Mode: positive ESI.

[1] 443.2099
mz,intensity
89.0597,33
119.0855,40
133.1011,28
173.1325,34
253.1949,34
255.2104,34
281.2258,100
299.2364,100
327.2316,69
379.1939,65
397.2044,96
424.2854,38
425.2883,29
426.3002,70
Neutral losses: CH2O2 to 397.2044, CH2O2 + H2O to 379.1939. Fragments with one fitting formula: 173.1325 C13H17+, 119.0855 C9H11+, 89.0597 C4H9O2+. It comes off at 4.0 min.

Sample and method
Source: Homo sapiens
MS platform: Q Exactive
Study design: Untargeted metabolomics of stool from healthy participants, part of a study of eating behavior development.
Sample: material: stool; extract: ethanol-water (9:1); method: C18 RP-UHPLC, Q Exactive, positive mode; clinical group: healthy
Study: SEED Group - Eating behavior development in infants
Tags: Metabolomics
MassIVE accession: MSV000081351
